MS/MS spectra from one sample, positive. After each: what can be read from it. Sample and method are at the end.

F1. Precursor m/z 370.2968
79.0551	42	C6H7+
81.0684	46
83.0848	37
84.0792	31
85.0284	999	C4H5O2+
86.0320	46
91.0535	27
93.0706	71	C7H9+
95.0454	22
95.0859	43	C7H11+
107.0857	23
121.0290	27
123.1183	30
139.0183	43
144.1022	101	C7H14NO2+
149.0244	53
191.1075	22
191.1807	41	C14H23+ (loss of C7H17NO4)
370.2961	299	C21H40NO4+ (precursor)
Call: C21H40NO4+; most likely C21H40NO4 as [M]+. No structure assigned. Observed at 3.2 min.

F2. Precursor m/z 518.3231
86.0965	635	C5H12N+
87.0999	27
98.9844	81
104.1077	330	C5H14NO+
116.9944	36
125.0005	597
143.0103	51
146.9807	26
163.0182	20
184.0746	999
185.0801	48
459.2510	64	C21H41NaO7P+ (loss of C3H9N)
460.2580	32
Call: Best ion formula, uncertain: C24H50NNaO7P+. This scan alone may not settle the call. Observed at 3.6 min.

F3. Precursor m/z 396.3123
77.0382	50	C6H5+
79.0531	64	C6H7+
81.0716	141	C6H9+
84.0835	91
85.0288	999	C4H5O2+
86.0325	89
91.0538	67	C7H7+
93.0684	63
95.0850	70	C7H11+
96.9151	45
97.0681	51
105.0442	56
105.0702	64	C8H9+
107.0907	49
119.0894	44
121.0529	40
121.1024	47	C9H13+
126.9819	40
129.0666	51
133.0668	45	C9H9O+
144.0980	45
147.0021	44
157.0740	50
161.1303	94
173.0903	43
184.0753	56
185.0116	41
190.9614	41
191.0057	40
216.0813	47
217.1618	41
231.9375	61
253.1435	66	C14H21O4+ (loss of C9H21N)
259.0114	41
394.2967	41
396.3129	403	C23H42NO4+ (precursor)
Call: Best ion formula, uncertain: C23H42NO4+. Observed at 3.3 min.

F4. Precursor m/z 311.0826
75.0442	78	C3H7O2+
81.0703	78	C6H9+
85.0256	88
86.0951	98
87.0856	93
92.0499	463	C6H6N+
95.0495	180	C6H7O+
99.0547	98	C4H7N2O+
99.0778	90
105.0438	93	C6H5N2+
105.0708	243	C8H9+
108.0450	999	C6H6NO+
109.0980	100
110.0318	158
110.0634	170
111.0836	95
124.0543	163
131.0798	75
136.1134	78	C9H14N+ (loss of C3HN3O4S)
139.0479	78
141.0549	110	C7H9O3+ (loss of C5H6N4OS)
142.9589	83
143.0356	100
154.0620	138	C6H8N3O2+ (loss of C6H7NO2S)
155.0729	98
156.0127	143	C6H6NO2S+ (loss of C6H9N3O2)
156.0779	679	C6H10N3O2+ (loss of C6H5NO2S)
157.0824	75
165.0893	150
173.0596	143
181.0977	95	C9H13N2O2+ (loss of C3H2N2O2S)
186.0521	130	C6H8N3O4+ (loss of C6H7NS)
192.0746	90
201.0902	93
225.0439	95	C8H9N4O2S+ (loss of C4H6O2)
230.0646	83
Call: Likely Sulfadimethoxine, COc1cc(NS(=O)(=O)c2ccc(N)cc2)nc(OC)n1 (C12H14N4O4S, [M+H]+). Observed at 3.3 min.
Ranked candidates for C12H14N4O4S [M+H]+: Sulfadimethoxine, COc1cc(NS(=O)(=O)c2ccc(N)cc2)nc(OC)n1: 78%; sulphamoprine, COc1cc(OC)nc(NS(=O)(=O)c2ccc(N)cc2)n1: 10%; Sulfadoxine, COc1ncnc(NS(=O)(=O)c2ccc(N)cc2)c1OC: 4%; none of these: 8%

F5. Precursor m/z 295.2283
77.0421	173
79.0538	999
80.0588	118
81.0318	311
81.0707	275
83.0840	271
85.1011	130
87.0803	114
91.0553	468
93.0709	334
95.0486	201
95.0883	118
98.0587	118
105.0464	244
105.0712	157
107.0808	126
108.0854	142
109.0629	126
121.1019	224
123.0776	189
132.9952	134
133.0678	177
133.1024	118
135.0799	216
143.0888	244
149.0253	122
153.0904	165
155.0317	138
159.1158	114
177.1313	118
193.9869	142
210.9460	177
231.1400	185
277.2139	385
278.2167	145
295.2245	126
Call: Best ion formula, uncertain: C18H31O3+. Observed at 3.3 min.

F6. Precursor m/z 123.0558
78.0342	135	C5H4N+ (loss of CH3NO)
79.0527	34
80.0498	999	C5H6N+ (loss of HNCO)
95.0474	32
96.0423	71
105.0734	55
123.0555	959	C6H7N2O+ (precursor)
Call: Likely Nicotinamide, NC(=O)c1cccnc1 (C6H6N2O, [M+H]+). Observed at 4.0 min.
Ranked candidates for C6H6N2O [M+H]+: Nicotinamide, NC(=O)c1cccnc1: 88%; none of these: 12%

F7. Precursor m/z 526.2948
79.0546	245	C6H7+
81.0693	474	C6H9+
86.0967	802	C5H12N+
87.1019	308
91.0549	446	C7H7+
93.0687	380	C7H9+
95.0514	235
95.0871	187	C7H11+
98.9856	532	H4O4P+
104.1083	256	C5H14NO+
113.1057	149
116.9946	138
117.0696	270	C9H9+
121.0657	138	C8H9O+
125.0027	553
128.0615	166
131.0863	239	C10H11+
133.0972	128
152.0591	145
155.0118	173
155.0787	145
158.1011	138
184.0742	999	C5H15NO4P+
184.9891	166
186.0742	131
186.9817	138
258.1102	239	C8H21NO6P+
285.8885	142
310.1886	159
311.2367	149
320.9414	138
341.3102	166
385.2740	595	C25H37O3+ (loss of C2H8NO4P)
433.1797	128
508.2915	169
526.2884	463	C27H45NO7P+ (precursor)
Call: Ion formula C27H45NO7P+; adduct and structure open. This scan alone may not settle the call. Observed at 3.5 min.

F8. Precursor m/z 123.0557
78.0349	41	C5H4N+ (loss of CH3NO)
79.0418	56
80.0493	944	C5H6N+ (loss of HNCO)
84.0540	49
96.0442	523	C5H6NO+ (loss of HCN)
105.0685	64
123.0548	999	C6H7N2O+ (precursor)
Call: Likely Nicotinamide, NC(=O)c1cccnc1 (C6H6N2O, [M+H]+). Likely class: Pyridines and derivatives. Observed at 3.5 min.
Ranked candidates for C6H6N2O [M+H]+: Nicotinamide, NC(=O)c1cccnc1: 88%; none of these: 12%

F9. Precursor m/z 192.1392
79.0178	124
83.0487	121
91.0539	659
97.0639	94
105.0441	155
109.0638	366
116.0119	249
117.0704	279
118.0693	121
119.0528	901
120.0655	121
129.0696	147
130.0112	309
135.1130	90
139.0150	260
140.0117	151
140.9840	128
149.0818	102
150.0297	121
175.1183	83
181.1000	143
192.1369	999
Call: Ion formula C12H18NO+; adduct and structure open. Much of the strong signal is not assigned to this ion. Observed at 3.2 min.

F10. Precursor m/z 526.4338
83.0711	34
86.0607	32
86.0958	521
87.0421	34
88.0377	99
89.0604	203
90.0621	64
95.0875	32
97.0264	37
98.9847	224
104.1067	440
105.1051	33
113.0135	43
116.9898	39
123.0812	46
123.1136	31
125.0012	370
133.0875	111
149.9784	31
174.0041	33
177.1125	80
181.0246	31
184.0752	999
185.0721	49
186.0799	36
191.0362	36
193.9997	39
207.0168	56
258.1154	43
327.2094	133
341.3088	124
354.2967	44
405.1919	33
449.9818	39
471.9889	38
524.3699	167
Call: Fragments with one fitting formula: 104.1067 C5H14NO+, 89.0604 C4H9O2+, 86.0958 C5H12N+. No formula scored well. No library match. Observed at 4.0 min.

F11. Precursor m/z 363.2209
77.0036	154
77.0382	59	C6H5+
78.0087	66
79.0541	188	C6H7+
83.0493	69	C5H7O+
86.9885	100	C3H3OS+
91.0540	106	C7H7+
93.0709	46	C7H9+
95.0486	51	C6H7O+
95.0846	43	C7H11+
105.0009	999	C3H5O2S+
106.9958	66
107.0834	42
115.0543	48	C9H7+
128.0638	62
129.0697	38
130.0799	51
138.1309	46
138.9834	51
144.9721	62
151.0736	60
169.0152	48
171.0111	38
194.1134	40
195.0357	49
199.1486	42	C15H19+ (loss of C3H16O5S)
216.0984	49
222.1072	57
235.0996	46	C10H19O4S+ (loss of C8H16O)
239.0711	48
247.0563	42
265.1969	57	C17H29S+ (loss of CH6O5)
298.1288	54
308.1332	74
308.8310	40
361.2287	95
Call: C18H35O5S+; most likely C18H34O5S as [M+H]+. No structure assigned. Likely class: Carboxylic acids and derivatives. This scan alone may not settle the call. Observed at 3.7 min.

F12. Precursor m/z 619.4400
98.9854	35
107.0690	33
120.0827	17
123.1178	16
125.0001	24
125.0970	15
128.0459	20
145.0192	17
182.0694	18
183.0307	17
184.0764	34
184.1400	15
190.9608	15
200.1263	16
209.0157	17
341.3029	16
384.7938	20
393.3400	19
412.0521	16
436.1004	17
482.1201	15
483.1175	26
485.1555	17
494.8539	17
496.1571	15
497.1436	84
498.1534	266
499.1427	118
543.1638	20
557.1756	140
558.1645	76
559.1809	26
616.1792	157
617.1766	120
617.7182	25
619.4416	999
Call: Fragments with one fitting formula: 123.1178 C9H15+, 107.0690 C4H11O3+. No formula scored well. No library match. Observed at 4.0 min.

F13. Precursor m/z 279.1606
81.0692	113	C6H9+ (loss of C10H14O4)
91.0528	31
93.0710	39
95.0828	54
104.9484	59
108.0818	47
109.0986	121
111.0667	45
117.0916	82	C6H13O2+ (loss of C10H10O2)
119.0872	36
121.0398	138
122.0327	57
135.1139	39
137.0264	67
147.1198	45
149.0246	999	C8H5O3+ (loss of C8H18O)
217.8658	31
219.9267	22
234.1174	42
248.8849	43
Call: C16H23O4+; most likely C16H22O4 as [M+H]+. No structure assigned. Observed at 3.9 min.
Ranked candidates for C16H22O4 [M+H]+: Dibutyl phthalate, CCCCOC(=O)c1ccccc1C(=O)OCCCC: 9%; Diisobutyl phthalate, CC(C)COC(=O)c1ccccc1C(=O)OCC(C)C: 3%; none of these: 88%

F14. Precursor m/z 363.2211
76.9461	31
77.0069	114	C2H5OS+
91.0410	40
91.0569	70	C4H11S+
93.0353	37
93.0676	43
97.0633	33
105.0004	999	C3H5O2S+
105.0691	36
106.0039	42
107.0386	45
119.0897	37
120.0651	33
123.0114	54	C3H7O3S+
129.0142	34
145.1024	28
147.0818	33
148.1179	31
149.0986	31
177.0228	98	C6H9O4S+ (loss of C12H26O)
182.9968	28
194.0639	44
195.0359	29
196.0145	51
202.0589	35
213.0922	38
214.9822	38
226.0777	49
237.0948	46
239.0190	33
241.2148	84	C15H29O2+ (loss of C3H6O3S)
242.2197	33
303.0778	32
323.1583	37
361.2442	32
363.2182	141	C18H35O5S+ (precursor)
Call: C18H35O5S+; most likely C18H34O5S as [M+H]+. No structure assigned. Likely class: Carboxylic acids and derivatives. This scan alone may not settle the call. Observed at 3.7 min.

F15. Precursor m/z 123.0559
78.0337	83	C5H4N+ (loss of CH3NO)
80.0497	999	C5H6N+ (loss of HNCO)
96.0459	118	C5H6NO+ (loss of HCN)
97.0467	37
99.0055	39
99.9489	33
106.0303	120	C6H4NO+ (loss of NH3)
116.9657	23
123.0551	878	C6H7N2O+ (precursor)
Call: Ion formula C6H7N2O+; adduct and structure open. This scan alone may not settle the call. Observed at 4.1 min.

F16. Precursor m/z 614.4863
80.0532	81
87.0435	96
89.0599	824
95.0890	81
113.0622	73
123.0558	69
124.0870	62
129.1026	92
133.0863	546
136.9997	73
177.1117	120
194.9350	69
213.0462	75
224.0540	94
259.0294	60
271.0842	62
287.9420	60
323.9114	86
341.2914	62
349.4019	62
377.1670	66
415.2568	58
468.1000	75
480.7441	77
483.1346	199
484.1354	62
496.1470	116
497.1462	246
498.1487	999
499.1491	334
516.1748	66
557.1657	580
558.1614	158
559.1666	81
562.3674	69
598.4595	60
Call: Fragments with one fitting formula: 89.0599 C4H9O2+, 87.0435 C4H7O2+. No formula scored well. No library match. Observed at 4.0 min.

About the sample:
Organism or sample type: Mus musculus
Acquired on: maXis
Study design: Mice were infected with Trypanosoma cruzi strains and hearts were sampled during acute and chronic infection alongside uninfected age-matched controls. Hearts were divided into sections from base to apex and extracted with aqueous and organic solvents to map metabolite changes in Chagas disease.
Health: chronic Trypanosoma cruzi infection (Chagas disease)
Material: heart tissue
Title: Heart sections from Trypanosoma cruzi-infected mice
Keywords: Trypanosoma cruzi, Chagas disease, heart sections, cell culture, parasite, acute
